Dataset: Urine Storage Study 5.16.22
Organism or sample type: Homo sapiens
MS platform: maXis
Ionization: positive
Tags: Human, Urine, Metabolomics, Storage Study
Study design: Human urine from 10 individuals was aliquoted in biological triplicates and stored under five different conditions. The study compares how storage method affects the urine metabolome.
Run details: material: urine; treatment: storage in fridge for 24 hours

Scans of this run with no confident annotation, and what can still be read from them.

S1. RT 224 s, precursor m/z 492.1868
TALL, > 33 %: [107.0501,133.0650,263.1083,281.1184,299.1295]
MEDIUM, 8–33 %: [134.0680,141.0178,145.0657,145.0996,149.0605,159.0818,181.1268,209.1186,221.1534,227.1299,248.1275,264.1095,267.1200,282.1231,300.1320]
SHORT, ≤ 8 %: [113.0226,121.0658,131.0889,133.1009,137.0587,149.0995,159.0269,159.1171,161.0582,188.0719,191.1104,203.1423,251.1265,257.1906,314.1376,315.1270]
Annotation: Tentatively Enterolactone 3''-glucuronide, O=C1OCC(Cc2cccc(OC3OC(C(=O)O)C(O)C(O)C3O)c2)C1Cc1cccc(O)c1 or a related isomer (C24H26O10, [M+NH4]+). Likely class: Lignan glycosides. Confidence 0.51.
Annotated peaks: 107.0501 C7H7O+ | 121.0658 C8H9O+ | 133.0650 C9H9O+ | 133.1009 C10H13+ | 141.0178 C6H5O4+ | 145.0657 C10H9O+ | 149.0605 C9H9O2+ | 159.1171 C12H15+ | 188.0719 C11H10NO2+ | 209.1186 C12H17O3+ | 221.1534 C14H21O2+ | 257.1906 C18H25O+ | 281.1184 C18H17O3+
Candidates for C24H26O10 [M+NH4]+, with the chance of each: Enterolactone 3''-glucuronide, O=C1OCC(Cc2cccc(OC3OC(C(=O)O)C(O)C(O)C3O)c2)C1Cc1cccc(O)c1, p=0.25 | Enterolactone 3'-glucuronide, O=C1OCC(Cc2cccc(O)c2)C1Cc1cccc(OC2OC(C(=O)O)C(O)C(O)C2O)c1, p=0.24 | not listed, p=0.51

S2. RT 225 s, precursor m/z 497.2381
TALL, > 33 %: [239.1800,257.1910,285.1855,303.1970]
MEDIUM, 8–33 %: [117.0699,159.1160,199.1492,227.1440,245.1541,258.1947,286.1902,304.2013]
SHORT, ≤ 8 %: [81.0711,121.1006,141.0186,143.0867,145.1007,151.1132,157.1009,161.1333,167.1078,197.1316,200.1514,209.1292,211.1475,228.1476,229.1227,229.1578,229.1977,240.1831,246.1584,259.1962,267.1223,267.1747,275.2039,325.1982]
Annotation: C25H37O10+; most likely C25H36O10 as [M+H]+. No structure assigned. Confidence 0.88.
Annotated peaks: 117.0699 C9H9+ | 121.1006 C9H13+ | 141.0186 C6H5O4+ | 143.0867 C11H11+ | 157.1009 C12H13+ | 167.1078 C10H15O2+ | 199.1492 C15H19+ | 227.1440 C16H19O+ | 239.1800 C18H23+ | 245.1541 C16H21O2+ | 257.1910 C18H25O+ | 267.1747 C19H23O+ | 285.1855 C19H25O2+ | 303.1970 C19H27O3+ loss of C6H10O7

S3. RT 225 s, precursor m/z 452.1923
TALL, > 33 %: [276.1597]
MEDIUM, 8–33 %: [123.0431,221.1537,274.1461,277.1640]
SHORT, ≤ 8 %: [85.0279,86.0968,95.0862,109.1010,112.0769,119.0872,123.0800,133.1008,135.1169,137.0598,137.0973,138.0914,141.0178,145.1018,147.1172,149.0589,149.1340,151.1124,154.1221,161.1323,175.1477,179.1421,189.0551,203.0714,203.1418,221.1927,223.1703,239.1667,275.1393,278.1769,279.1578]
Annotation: C22H30NO9+; most likely C22H29NO9 as [M+H]+. No structure assigned. Confidence 0.82.
Annotated peaks: 135.1169 C10H15+ | 141.0178 C6H5O4+ | 161.1323 C12H17+ | 189.0551 C11H9O3+ | 221.1537 C14H21O2+ | 276.1597 C16H22NO3+ loss of C6H8O6

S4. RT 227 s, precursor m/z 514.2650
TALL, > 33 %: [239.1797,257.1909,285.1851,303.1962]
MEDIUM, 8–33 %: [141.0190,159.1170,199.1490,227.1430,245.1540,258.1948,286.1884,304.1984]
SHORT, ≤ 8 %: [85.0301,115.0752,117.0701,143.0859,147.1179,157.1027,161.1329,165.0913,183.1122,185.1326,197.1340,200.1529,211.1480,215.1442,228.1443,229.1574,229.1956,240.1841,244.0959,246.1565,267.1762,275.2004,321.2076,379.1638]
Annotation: Best ion formula, uncertain: C25H40NO10+. This ion alone may not settle the call. Confidence 0.78.
Annotated peaks: 117.0701 C9H9+ | 141.0190 C6H5O4+ | 143.0859 C11H11+ | 159.1170 C12H15+ | 161.1329 C12H17+ | 199.1490 C15H19+ | 227.1430 C16H19O+ | 229.1956 C17H25+ | 239.1797 C18H23+ | 245.1540 C16H21O2+ | 257.1909 C18H25O+ | 285.1851 C19H25O2+ | 303.1962 C19H27O3+ | 321.2076 C19H29O4+ loss of C6H11NO6

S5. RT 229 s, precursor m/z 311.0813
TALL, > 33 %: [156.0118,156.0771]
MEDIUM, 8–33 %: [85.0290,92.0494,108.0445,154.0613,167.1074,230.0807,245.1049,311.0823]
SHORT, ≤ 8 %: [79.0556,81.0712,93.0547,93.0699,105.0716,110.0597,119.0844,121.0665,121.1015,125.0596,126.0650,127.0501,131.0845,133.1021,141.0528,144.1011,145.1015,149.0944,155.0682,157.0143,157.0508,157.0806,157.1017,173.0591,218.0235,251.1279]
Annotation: [M+H]+ of C12H14N4O4S, probably Sulfadimethoxine, COc1cc(NS(=O)(=O)c2ccc(N)cc2)nc(OC)n1. Likely class: Benzene and substituted derivatives. Confidence 0.76.
Annotated peaks: 85.0290 C4H5O2+ | 92.0494 C6H6N+ (*c1ccc(N)cc1) | 108.0445 C6H6NO+ | 121.1015 C9H13+ loss of C3H2N4O4S | 127.0501 C5H7N2O2+ loss of C7H8N2O2S | 154.0613 C6H8N3O2+ (*Nc1cc(OC)nc(OC)n1) | 156.0118 C6H6NO2S+ (*S(=O)(=O)c1ccc(N)cc1) | 156.0771 C6H10N3O2+ (*Nc1cc(OC)nc(OC)n1) | 167.1074 C10H15O2+ loss of C2N4O2S | 218.0235 C6H8N3O4S+ (*S(=O)(=O)Nc1cc(OC)nc(OC)n1) | 311.0823 C12H15N4O4S+ precursor
Candidates for C12H14N4O4S [M+H]+, with the chance of each: Sulfadimethoxine, COc1cc(NS(=O)(=O)c2ccc(N)cc2)nc(OC)n1, p=0.76 | sulphamoprine, COc1cc(OC)nc(NS(=O)(=O)c2ccc(N)cc2)n1, p=0.09 | Sulfadoxine, COc1ncnc(NS(=O)(=O)c2ccc(N)cc2)c1OC, p=0.05 | not listed, p=0.10

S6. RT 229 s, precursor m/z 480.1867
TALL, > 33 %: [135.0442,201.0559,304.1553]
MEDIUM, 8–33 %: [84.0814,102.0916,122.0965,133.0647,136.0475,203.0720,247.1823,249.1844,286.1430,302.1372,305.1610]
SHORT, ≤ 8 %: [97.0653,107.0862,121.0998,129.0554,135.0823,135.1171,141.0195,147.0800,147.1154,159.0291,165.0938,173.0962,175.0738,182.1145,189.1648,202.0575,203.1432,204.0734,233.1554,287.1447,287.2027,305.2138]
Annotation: Losses from the precursor: C6H8O6 to 304.1553. Small ions: 135.1171 C10H15+, 122.0965 C8H12N+, 107.0862 C8H11+, 102.0916 C5H12NO+, 84.0814 C5H10N+.

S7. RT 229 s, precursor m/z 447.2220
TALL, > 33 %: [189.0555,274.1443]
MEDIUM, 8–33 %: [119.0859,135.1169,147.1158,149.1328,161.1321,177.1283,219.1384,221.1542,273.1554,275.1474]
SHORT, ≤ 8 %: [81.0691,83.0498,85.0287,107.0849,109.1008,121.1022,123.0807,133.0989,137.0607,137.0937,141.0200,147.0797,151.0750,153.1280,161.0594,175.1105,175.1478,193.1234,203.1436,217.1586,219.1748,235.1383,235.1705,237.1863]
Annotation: Best ion formula, uncertain: C21H35O10+. A better scan would help confirm this. Confidence 0.82.
Annotated peaks: 81.0691 C6H9+ | 83.0498 C5H7O+ | 85.0287 C4H5O2+ | 107.0849 C8H11+ | 109.1008 C8H13+ | 119.0859 C9H11+ | 121.1022 C9H13+ | 123.0807 C8H11O+ | 135.1169 C10H15+ | 137.0607 C8H9O2+ | 149.1328 C11H17+ | 151.0750 C9H11O2+ | 153.1280 C10H17O+ | 161.0594 C10H9O2+ | 161.1321 C12H17+ | 175.1478 C13H19+ | 177.1283 C12H17O+ | 189.0555 C11H9O3+ | 193.1234 C12H17O2+ | 203.1436 C14H19O+ | 217.1586 C15H21O+ | 219.1384 C14H19O2+ | 219.1748 C15H23O+ | 221.1542 C14H21O2+ | 235.1705 C15H23O2+ | 237.1863 C15H25O2+

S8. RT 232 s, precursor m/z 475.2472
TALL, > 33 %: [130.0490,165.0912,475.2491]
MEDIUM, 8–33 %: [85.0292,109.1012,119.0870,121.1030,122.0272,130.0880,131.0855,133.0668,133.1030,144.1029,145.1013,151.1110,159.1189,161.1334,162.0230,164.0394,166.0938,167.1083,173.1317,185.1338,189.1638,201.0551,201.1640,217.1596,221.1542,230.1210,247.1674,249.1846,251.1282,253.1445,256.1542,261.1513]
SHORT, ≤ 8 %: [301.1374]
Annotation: Best ion formula, uncertain: C22H39N2O7S+. A better scan would help confirm this. Confidence 0.68.
Annotated peaks: 85.0292 C4H5O2+ | 109.1012 C8H13+ | 122.0272 C3H8NO2S+ | 131.0855 C10H11+ | 144.1029 C7H14NO2+ | 145.1013 C11H13+ | 161.1334 C12H17+ | 162.0230 C5H8NO3S+ | 165.0912 C10H13O2+ | 185.1338 C14H17+ | 189.1638 C14H21+ | 201.1640 C15H21+ | 217.1596 C15H21O+ | 221.1542 C14H21O2+ | 230.1210 C11H20NO2S+ | 249.1846 C16H25O2+ | 251.1282 C14H19O4+ | 253.1445 C14H21O4+ | 256.1542 C13H22NO4+ | 475.2491 C22H39N2O7S+ precursor
Candidates for C22H38N2O7S [M+H]+, with the chance of each: CCCCCC=CC(CC(=O)OC(CC(=O)[O-])C[N+](C)(C)C)SCC(NC(C)=O)C(=O)O (in silico), p=0.11 | not listed, p=0.89

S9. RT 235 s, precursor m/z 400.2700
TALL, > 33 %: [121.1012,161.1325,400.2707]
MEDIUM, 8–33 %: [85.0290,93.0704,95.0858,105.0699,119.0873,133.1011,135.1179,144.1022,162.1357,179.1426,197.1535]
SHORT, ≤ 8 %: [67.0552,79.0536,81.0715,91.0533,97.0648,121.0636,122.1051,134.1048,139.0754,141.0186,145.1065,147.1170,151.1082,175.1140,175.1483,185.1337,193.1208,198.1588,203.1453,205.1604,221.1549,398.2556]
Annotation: A weak lead: CAR 14:2;O2, C21H37NO6, [M+H]+. Confidence 0.57.
Annotated peaks: 79.0536 C6H7+ | 85.0290 C4H5O2+ | 93.0704 C7H9+ | 95.0858 C7H11+ | 97.0648 C6H9O+ | 105.0699 C8H9+ | 121.1012 C9H13+ | 133.1011 C10H13+ | 135.1179 C10H15+ | 141.0186 C6H5O4+ | 144.1022 C7H14NO2+ | 147.1170 C11H15+ | 161.1325 C12H17+ | 175.1483 C13H19+ | 179.1426 C12H19O+ | 185.1337 C14H17+ | 197.1535 C12H21O2+ | 221.1549 C14H21O2+ loss of C7H17NO4 | 400.2707 C21H38NO6+ precursor

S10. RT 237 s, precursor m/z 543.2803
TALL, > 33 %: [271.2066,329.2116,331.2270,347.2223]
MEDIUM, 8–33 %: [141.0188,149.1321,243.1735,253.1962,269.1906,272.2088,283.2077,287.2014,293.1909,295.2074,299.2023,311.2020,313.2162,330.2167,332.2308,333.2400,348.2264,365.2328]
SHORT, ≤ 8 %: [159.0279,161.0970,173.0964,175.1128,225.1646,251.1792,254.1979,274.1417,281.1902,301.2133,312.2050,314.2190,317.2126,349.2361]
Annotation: C27H43O11+; most likely C27H42O11 as [M+H]+. No structure assigned. Confidence 0.74.
Annotated peaks: 141.0188 C6H5O4+ | 149.1321 C11H17+ | 161.0970 C11H13O+ | 173.0964 C12H13O+ | 175.1128 C12H15O+ | 225.1646 C17H21+ | 251.1792 C19H23+ | 253.1962 C19H25+ | 269.1906 C19H25O+ | 271.2066 C19H27O+ | 281.1902 C20H25O+ | 287.2014 C19H27O2+ | 293.1909 C21H25O+ | 299.2023 C20H27O2+ | 313.2162 C21H29O2+ | 317.2126 C20H29O3+ | 329.2116 C21H29O3+ | 331.2270 C21H31O3+ | 347.2223 C21H31O4+ loss of C6H12O7 | 365.2328 C21H33O5+ loss of C6H10O6
Candidates for C27H42O11 [M+H]+, with the chance of each: Cortolone-3-glucuronide, CC12CC(OC3OC(C(=O)O)C(O)C(O)C3O)CCC1CCC1C2C(=O)CC2(C)C1CCC2(O)C(O)CO, p=0.27 | CC12CCC(O)CC1CCC1C2C(O)CC2(C)C1CCC2(O)C(=O)COC1OC(C(=O)O)C(O)C(O)C1O, p=0.10 | CC12CCC(OC3OC(C(=O)O)C(O)C(O)C3O)CC1CCC1C2C(=O)CC2(C)C1CCC2(O)C(O)CO, p=0.09 | CC12CCC(O)CC1CCC1C2C(=O)CC2(C)C1CCC2(OC(=O)C(O)C(O)C(O)C(O)CO)C(=O)CO, p=0.05 | not listed, p=0.49

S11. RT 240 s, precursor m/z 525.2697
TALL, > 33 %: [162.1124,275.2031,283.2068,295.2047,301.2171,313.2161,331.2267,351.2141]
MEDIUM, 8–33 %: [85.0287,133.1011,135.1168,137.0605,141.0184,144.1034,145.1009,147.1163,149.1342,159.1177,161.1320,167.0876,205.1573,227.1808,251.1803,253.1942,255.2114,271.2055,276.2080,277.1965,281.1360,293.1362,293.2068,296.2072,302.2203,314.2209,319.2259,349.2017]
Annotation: C27H41O10+; most likely C27H40O10 as [M+H]+. No structure assigned. Confidence 0.74.
Annotated peaks: 85.0287 C4H5O2+ | 133.1011 C10H13+ | 135.1168 C10H15+ | 137.0605 C8H9O2+ | 141.0184 C6H5O4+ | 145.1009 C11H13+ | 147.1163 C11H15+ | 159.1177 C12H15+ | 161.1320 C12H17+ | 227.1808 C17H23+ | 251.1803 C19H23+ | 255.2114 C19H27+ | 271.2055 C19H27O+ | 277.1965 C21H25+ | 283.2068 C20H27O+ | 301.2171 C20H29O2+ | 313.2161 C21H29O2+ | 331.2267 C21H31O3+ loss of C6H10O7 | 349.2017 C20H29O5+ loss of C7H12O5
Candidates for C27H40O10 [M+H]+, with the chance of each: CC12CC(=O)C3C(CCC4CC(O)CCC43C)C1CCC2C(=O)COC1OC(C(=O)O)C(O)C(O)C1O, p=0.08 | CC12CC(=O)C3C(CCC4CC(OC5OC(C(=O)O)C(O)C(O)C5O)CCC43C)C1CCC2C(=O)CO, p=0.07 | CC12CCC(=O)CC1CCC1C2CCC2(C)C1CCC2(O)C(=O)COC1OC(C(=O)O)C(O)C(O)C1O (in silico), p=0.03 | not listed, p=0.82

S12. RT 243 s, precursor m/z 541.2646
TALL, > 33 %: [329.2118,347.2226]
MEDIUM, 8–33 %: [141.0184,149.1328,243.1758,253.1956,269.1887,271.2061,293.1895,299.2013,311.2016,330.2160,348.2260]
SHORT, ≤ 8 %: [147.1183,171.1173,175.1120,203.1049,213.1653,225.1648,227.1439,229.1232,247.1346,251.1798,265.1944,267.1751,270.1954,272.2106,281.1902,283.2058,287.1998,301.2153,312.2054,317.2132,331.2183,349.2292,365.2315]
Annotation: Tentatively CC12CCC(OC3OC(C(=O)O)C(O)C(O)C3O)CC1CCC1C2C(=O)CC2(C)C1CCC2(O)C(=O)CO or a related isomer (C27H40O11, [M+H]+). Likely class: Steroids and steroid derivatives. Confidence 0.51.
Annotated peaks: 141.0184 C6H5O4+ | 149.1328 C11H17+ | 225.1648 C17H21+ | 243.1758 C17H23O+ | 253.1956 C19H25+ | 271.2061 C19H27O+ | 281.1902 C20H25O+ | 283.2058 C20H27O+ | 293.1895 C21H25O+ | 299.2013 C20H27O2+ | 311.2016 C21H27O2+ | 329.2118 C21H29O3+ | 347.2226 C21H31O4+ loss of C6H10O7
Candidates for C27H40O11 [M+H]+, with the chance of each: CC12CCC(OC3OC(C(=O)O)C(O)C(O)C3O)CC1CCC1C2C(=O)CC2(C)C1CCC2(O)C(=O)CO, p=0.33 | CC12CCC(O)CC1CCC1C2C(=O)CC2(C)C1CCC2(O)C(=O)COC1OC(C(=O)O)C(O)C(O)C1O, p=0.23 | not listed, p=0.44

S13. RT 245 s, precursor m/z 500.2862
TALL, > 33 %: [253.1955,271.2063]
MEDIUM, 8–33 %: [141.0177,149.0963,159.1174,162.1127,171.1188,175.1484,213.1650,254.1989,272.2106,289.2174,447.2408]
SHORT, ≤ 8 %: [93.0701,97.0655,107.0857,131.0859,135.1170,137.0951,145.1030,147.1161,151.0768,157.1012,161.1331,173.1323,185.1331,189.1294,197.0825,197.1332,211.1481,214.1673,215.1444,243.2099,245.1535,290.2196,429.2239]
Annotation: Tentatively 11-beta-hydroxyandrosterone-3-glucuronide, CC12CC(O)C3C(CCC4CC(OC5OC(C(=O)O)C(O)C(O)C5O)CCC43C)C1CCC2=O or a related isomer (C25H38O9, [M+NH4]+). Likely class: Steroids and steroid derivatives. Confidence 0.51.
Annotated peaks: 97.0655 C6H9O+ | 131.0859 C10H11+ | 141.0177 C6H5O4+ | 149.0963 C10H13O+ | 157.1012 C12H13+ | 159.1174 C12H15+ | 161.1331 C12H17+ | 162.1127 C7H16NO3+ | 175.1484 C13H19+ | 185.1331 C14H17+ | 197.1332 C15H17+ | 211.1481 C16H19+ | 213.1650 C16H21+ | 245.1535 C16H21O2+ | 253.1955 C19H25+ | 271.2063 C19H27O+ | 289.2174 C19H29O2+
Candidates for C25H38O9 [M+NH4]+, with the chance of each: 11-beta-hydroxyandrosterone-3-glucuronide, CC12CC(O)C3C(CCC4CC(OC5OC(C(=O)O)C(O)C(O)C5O)CCC43C)C1CCC2=O, p=0.41 | CC12CCC3C(CCC4CC(OC5OC(C(=O)O)C(O)C(O)C5O)CC(O)C43C)C1CCC2=O, p=0.07 | not listed, p=0.52

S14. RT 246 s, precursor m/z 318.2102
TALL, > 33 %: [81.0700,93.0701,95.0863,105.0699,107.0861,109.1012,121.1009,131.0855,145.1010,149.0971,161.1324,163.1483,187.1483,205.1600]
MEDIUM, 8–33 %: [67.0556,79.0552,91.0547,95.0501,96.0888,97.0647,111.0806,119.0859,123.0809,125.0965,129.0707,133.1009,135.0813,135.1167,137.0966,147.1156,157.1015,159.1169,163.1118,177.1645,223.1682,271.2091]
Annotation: Best ion formula, uncertain: C16H32NO3S+. Confidence 0.50.
Annotated peaks: 79.0552 C6H7+ | 81.0700 C6H9+ | 91.0547 C7H7+ | 93.0701 C7H9+ | 95.0501 C6H7O+ | 95.0863 C7H11+ | 97.0647 C6H9O+ | 105.0699 C8H9+ | 107.0861 C8H11+ | 109.1012 C8H13+ | 111.0806 C7H11O+ | 119.0859 C9H11+ loss of C7H21NO3S | 121.1009 C9H13+ loss of C7H19NO3S | 123.0809 C8H11O+ loss of C8H21NO2S | 125.0965 C8H13O+ loss of C8H19NO2S | 129.0707 C10H9+ loss of C6H23NO3S | 131.0855 C10H11+ loss of C6H21NO3S | 133.1009 C10H13+ loss of C6H19NO3S | 135.0813 C9H11O+ loss of C7H21NO2S | 135.1167 C10H15+ loss of C6H17NO3S | 137.0966 C9H13O+ loss of C7H19NO2S | 145.1010 C11H13+ loss of C5H19NO3S | 149.0971 C10H13O+ loss of C6H19NO2S | 157.1015 C12H13+ loss of C4H19NO3S | 159.1169 C12H15+ loss of C4H17NO3S | 161.1324 C12H17+ loss of C4H15NO3S | 163.1118 C11H15O+ loss of C5H17NO2S | 163.1483 C12H19+ loss of C4H13NO3S | 177.1645 C13H21+ loss of C3H11NO3S | 187.1483 C14H19+ loss of C2H13NO3S | 205.1600 C14H21O+ loss of C2H11NO2S

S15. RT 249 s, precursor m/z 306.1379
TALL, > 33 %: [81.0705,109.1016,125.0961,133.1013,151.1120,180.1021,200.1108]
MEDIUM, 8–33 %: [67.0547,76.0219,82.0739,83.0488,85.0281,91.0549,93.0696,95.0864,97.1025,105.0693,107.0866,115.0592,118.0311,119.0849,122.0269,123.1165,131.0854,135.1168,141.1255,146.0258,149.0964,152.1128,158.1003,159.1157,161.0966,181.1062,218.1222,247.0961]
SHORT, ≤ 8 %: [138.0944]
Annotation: C13H24NO5S+; most likely C13H23NO5S as [M+H]+. No structure assigned. A better scan would help confirm this. Confidence 0.81.
Annotated peaks: 67.0547 C5H7+ | 76.0219 C2H6NS+ | 81.0705 C6H9+ | 83.0488 C5H7O+ | 85.0281 C4H5O2+ | 91.0549 C7H7+ | 93.0696 C7H9+ | 95.0864 C7H11+ | 105.0693 C8H9+ | 107.0866 C8H11+ loss of C5H13NO5S | 109.1016 C8H13+ loss of C5H11NO5S | 119.0849 C9H11+ loss of C4H13NO5S | 122.0269 C3H8NO2S+ loss of C10H16O3 | 123.1165 C9H15+ loss of C4H9NO5S | 125.0961 C8H13O+ loss of C5H11NO4S | 131.0854 C10H11+ loss of C3H13NO5S | 133.1013 C10H13+ loss of C3H11NO5S | 135.1168 C10H15+ loss of C3H9NO5S | 149.0964 C10H13O+ loss of C3H11NO4S | 151.1120 C10H15O+ loss of C3H9NO4S | 158.1003 C8H16NS+ loss of C5H8O5 | 161.0966 C11H13O+ loss of C2H11NO4S | 180.1021 C10H14NO2+ loss of C3H10O3S | 200.1108 C10H18NOS+ loss of C3H6O4 | 218.1222 C10H20NO2S+ loss of C3H4O3

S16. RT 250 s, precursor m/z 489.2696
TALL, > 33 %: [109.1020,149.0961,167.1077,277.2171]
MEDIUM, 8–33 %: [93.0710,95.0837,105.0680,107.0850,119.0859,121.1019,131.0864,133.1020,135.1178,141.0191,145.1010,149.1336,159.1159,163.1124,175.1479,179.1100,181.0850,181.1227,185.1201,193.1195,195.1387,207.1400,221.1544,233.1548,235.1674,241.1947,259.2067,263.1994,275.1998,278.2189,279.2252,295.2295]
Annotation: C24H41O10+; most likely C24H40O10 as [M+H]+. No structure assigned. Likely class: Fatty Acyls. Confidence 0.75.
Annotated peaks: 93.0710 C7H9+ | 107.0850 C8H11+ | 109.1020 C8H13+ | 119.0859 C9H11+ | 121.1019 C9H13+ | 131.0864 C10H11+ | 133.1020 C10H13+ | 135.1178 C10H15+ | 141.0191 C6H5O4+ | 145.1010 C11H13+ | 149.0961 C10H13O+ | 149.1336 C11H17+ | 163.1124 C11H15O+ | 167.1077 C10H15O2+ | 175.1479 C13H19+ | 181.1227 C11H17O2+ | 195.1387 C12H19O2+ | 221.1544 C14H21O2+ | 233.1548 C15H21O2+ | 241.1947 C18H25+ | 259.2067 C18H27O+ | 277.2171 C18H29O2+
